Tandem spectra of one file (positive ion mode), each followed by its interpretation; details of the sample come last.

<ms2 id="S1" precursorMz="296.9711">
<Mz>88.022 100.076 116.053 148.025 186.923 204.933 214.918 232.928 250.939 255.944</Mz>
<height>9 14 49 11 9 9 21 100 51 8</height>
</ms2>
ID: Likely inorganic or metal-containing ion. This scan alone may not settle the call. Estimated probability 0.78. Elutes at 26.3 min.

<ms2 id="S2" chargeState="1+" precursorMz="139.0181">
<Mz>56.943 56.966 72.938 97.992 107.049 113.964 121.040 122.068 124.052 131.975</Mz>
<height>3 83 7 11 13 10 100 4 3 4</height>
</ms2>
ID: Likely calcium adduct ion: CaC4H7N2O+. Estimated probability 0.92. Elutes at 26.5 min.

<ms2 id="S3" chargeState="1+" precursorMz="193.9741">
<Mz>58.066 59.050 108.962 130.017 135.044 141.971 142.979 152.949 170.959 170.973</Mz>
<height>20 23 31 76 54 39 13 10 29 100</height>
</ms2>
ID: Unassigned. Elutes at 26.5 min.

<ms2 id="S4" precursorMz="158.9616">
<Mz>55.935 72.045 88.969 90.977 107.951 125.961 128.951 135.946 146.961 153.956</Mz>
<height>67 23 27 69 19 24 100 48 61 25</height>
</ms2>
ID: Likely inorganic or metal-containing ion. Estimated probability 0.80. Elutes at 26.4 min.

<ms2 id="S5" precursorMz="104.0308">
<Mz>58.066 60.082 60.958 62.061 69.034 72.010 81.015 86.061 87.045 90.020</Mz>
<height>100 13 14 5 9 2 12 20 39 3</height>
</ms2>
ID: No confident match or formula. Elutes at 26.3 min.

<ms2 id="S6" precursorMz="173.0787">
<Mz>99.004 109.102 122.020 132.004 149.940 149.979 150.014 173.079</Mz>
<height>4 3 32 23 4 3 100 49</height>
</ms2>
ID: The ion is C6H14NaO4+. Another ion of the same compound would help confirm this. Much of the strong signal is not assigned to this ion. Elutes at 26.4 min.

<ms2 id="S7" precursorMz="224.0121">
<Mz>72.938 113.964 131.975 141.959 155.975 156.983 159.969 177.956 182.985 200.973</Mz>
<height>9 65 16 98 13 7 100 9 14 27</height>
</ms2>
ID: Likely inorganic or metal-containing ion. Estimated probability 0.80. Elutes at 26.3 min.

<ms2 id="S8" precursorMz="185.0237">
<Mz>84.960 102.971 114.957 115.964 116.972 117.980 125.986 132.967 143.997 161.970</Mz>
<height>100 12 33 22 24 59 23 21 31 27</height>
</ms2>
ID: Likely inorganic or metal-containing ion. Estimated probability 0.80. Elutes at 26.3 min.

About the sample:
Species: Piper nigrum
MS platform: Q Exactive
Material: leaf
Data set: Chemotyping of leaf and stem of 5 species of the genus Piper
